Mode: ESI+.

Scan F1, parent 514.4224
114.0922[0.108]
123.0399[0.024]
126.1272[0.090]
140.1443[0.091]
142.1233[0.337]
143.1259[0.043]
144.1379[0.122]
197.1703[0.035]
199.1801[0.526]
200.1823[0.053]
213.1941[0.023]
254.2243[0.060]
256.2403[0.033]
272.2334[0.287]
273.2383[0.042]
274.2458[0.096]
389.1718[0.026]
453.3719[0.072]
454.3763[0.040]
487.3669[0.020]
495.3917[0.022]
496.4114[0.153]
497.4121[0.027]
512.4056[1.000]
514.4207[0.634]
Ion formula probably C28H56N3O5+. This scan alone may not settle the call. Retention time: 4.5 min.
Peak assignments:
514.4207: C28H56N3O5+ (precursor)
496.4114: C28H54N3O4+
272.2334: C14H30N3O2+
199.1801: C11H23N2O+
144.1379: C8H18NO+
142.1233: C8H16NO+
126.1272: C8H16N+

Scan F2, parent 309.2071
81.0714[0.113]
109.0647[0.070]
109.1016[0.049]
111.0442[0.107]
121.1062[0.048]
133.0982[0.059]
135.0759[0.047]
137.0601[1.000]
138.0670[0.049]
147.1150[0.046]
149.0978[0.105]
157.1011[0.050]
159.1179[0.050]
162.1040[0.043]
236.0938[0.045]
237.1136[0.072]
Ion C18H29O4+, likely [M+H]+ of C18H28O4; structure open. This scan alone may not settle the call. Retention time: 7.0 min.
Peak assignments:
157.1011: C12H13+
137.0601: C8H9O2+
111.0442: C6H7O2+
109.1016: C8H13+
109.0647: C7H9O+

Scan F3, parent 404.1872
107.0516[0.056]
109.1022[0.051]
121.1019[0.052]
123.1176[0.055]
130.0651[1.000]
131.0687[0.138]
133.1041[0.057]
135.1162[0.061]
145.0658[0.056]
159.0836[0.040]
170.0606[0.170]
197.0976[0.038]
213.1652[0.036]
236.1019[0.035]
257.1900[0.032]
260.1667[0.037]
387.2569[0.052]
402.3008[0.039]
Low-mass fragments fit 135.1162 C10H15+, 130.0651 C9H8N+. Formula: undetermined. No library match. Retention time: 5.4 min.

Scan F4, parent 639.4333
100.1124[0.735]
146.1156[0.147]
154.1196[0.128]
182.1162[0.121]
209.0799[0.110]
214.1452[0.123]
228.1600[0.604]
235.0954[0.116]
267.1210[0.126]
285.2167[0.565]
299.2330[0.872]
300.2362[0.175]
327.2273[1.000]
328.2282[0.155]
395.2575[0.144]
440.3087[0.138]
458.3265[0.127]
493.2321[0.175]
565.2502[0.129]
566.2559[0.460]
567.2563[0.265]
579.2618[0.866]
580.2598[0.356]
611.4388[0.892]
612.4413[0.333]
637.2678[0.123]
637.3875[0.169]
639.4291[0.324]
Ion C33H59N4O8+, likely [M+H]+ of C33H58N4O8; structure open. Class: Peptidomimetics. Retention time: 7.6 min.
Peak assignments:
639.4291: C33H59N4O8+ (precursor)
611.4388: C32H59N4O7+
458.3265: C28H44NO4+
327.2273: C17H31N2O4+
299.2330: C16H31N2O3+
285.2167: C15H29N2O3+
235.0954: C13H15O4+
228.1600: C12H22NO3+
214.1452: C14H18N2+•
209.0799: C11H13O4+
182.1162: C8H14N4O+•
100.1124: C6H14N+
Structure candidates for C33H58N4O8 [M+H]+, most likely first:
Sporidesmolide-I, CC(C)CC1N=C(O)C(C(C)C)N=C(O)C(C(C)C)OC(=O)C(CC(C)C)N(C)C(=O)C(C(C)C)N=C(O)C(C(C)C)OC1=O (0.20)
CC(C)CC1NC(=O)C(C(C)C)NC(=O)CC(C)COC(=O)C(CC(C)C)N(C)C(=O)C(C(C)C)NC(=O)C(C(C)C)OC1=O (0.19)
other (0.61)

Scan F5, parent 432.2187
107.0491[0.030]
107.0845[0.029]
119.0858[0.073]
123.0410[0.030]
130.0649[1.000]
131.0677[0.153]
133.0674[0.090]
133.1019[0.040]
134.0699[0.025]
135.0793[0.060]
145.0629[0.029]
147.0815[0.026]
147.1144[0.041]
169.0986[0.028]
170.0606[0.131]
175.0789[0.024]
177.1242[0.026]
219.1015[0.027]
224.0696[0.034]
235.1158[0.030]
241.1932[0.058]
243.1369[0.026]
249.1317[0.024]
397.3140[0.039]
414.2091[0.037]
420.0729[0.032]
Low-mass fragments fit 130.0649 C9H8N+, 119.0858 C9H11+. Formula: undetermined. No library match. Retention time: 5.9 min.

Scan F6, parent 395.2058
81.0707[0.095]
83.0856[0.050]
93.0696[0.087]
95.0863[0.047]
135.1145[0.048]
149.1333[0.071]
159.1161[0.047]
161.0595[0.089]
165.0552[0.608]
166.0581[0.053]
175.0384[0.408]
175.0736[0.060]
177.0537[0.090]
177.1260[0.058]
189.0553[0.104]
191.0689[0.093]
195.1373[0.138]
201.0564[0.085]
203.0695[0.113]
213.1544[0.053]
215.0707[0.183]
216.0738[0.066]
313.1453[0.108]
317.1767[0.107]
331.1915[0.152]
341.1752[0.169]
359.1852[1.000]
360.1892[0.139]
Ion C21H31O7+, likely [M+H]+ of C21H30O7; structure open. Retention time: 4.9 min.
Peak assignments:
359.1852: C21H27O5+
341.1752: C21H25O4+
331.1915: C20H27O4+
215.0707: C13H11O3+
203.0695: C12H11O3+
195.1373: C12H19O2+
189.0553: C11H9O3+
177.0537: C10H9O3+
175.0384: C10H7O3+
165.0552: C9H9O3+
161.0595: C10H9O2+
159.1161: C12H15+
95.0863: C7H11+
93.0696: C7H9+
83.0856: C6H11+
81.0707: C6H9+

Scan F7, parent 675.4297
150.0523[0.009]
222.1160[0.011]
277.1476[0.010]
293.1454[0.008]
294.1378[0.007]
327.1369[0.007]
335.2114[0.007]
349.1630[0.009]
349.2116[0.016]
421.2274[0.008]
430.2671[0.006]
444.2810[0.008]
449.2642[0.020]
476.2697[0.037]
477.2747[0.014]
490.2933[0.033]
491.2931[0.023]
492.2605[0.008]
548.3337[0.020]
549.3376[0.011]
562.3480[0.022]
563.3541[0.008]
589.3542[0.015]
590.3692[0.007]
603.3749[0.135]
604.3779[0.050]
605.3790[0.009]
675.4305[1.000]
Ion C34H60N4NaO8+, likely [M+Na]+ of C34H60N4O8; structure open. Retention time: 7.8 min.

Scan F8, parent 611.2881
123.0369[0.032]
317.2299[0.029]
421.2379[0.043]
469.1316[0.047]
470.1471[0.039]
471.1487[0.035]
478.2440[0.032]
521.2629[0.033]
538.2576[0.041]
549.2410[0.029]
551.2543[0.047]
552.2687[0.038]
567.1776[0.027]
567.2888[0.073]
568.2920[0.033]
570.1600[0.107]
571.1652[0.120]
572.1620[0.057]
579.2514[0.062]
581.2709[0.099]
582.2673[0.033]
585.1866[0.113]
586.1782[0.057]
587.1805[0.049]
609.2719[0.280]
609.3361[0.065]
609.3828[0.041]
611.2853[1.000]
Ion formula probably C35H39N4O6+. This scan alone may not settle the call. Retention time: 6.7 min.

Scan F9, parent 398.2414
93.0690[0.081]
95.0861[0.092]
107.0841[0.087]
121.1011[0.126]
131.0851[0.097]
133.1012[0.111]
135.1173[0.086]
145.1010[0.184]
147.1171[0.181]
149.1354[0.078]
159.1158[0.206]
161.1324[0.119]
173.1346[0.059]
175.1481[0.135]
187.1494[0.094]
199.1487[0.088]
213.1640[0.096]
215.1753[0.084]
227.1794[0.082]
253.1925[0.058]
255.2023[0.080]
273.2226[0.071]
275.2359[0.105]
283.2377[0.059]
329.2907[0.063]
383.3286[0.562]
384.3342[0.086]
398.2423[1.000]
Ion formula probably C21H33N3NaO3+. Another ion of the same compound would help confirm this. Retention time: 5.6 min.
Peak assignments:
398.2423: C21H33N3NaO3+ (precursor)
283.2377: C16H31N2O2+
275.2359: C19H31O+
227.1794: C17H23+
215.1753: C11H23N2O2+
213.1640: C16H21+
199.1487: C15H19+
175.1481: C13H19+
161.1324: C12H17+
159.1158: C12H15+
147.1171: C11H15+
145.1010: C11H13+
135.1173: C10H15+
133.1012: C10H13+
131.0851: C10H11+
121.1011: C9H13+
95.0861: C7H11+
93.0690: C7H9+

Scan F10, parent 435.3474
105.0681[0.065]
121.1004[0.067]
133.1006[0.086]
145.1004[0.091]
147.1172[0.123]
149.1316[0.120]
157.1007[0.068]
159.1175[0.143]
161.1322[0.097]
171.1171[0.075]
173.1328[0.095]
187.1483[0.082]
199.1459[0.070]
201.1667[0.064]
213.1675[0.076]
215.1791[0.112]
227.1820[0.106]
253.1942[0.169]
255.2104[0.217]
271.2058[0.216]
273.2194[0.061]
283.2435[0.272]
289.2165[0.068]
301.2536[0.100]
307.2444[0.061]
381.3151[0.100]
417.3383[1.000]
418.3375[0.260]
The ion is C27H47O4+. Retention time: 5.3 min.

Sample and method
Source: Ceratotherium simum simum
Instrument: maXis
Preparation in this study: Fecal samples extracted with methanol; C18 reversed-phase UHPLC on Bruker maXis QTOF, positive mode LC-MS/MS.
Material: feces
Extract: methanol
Method: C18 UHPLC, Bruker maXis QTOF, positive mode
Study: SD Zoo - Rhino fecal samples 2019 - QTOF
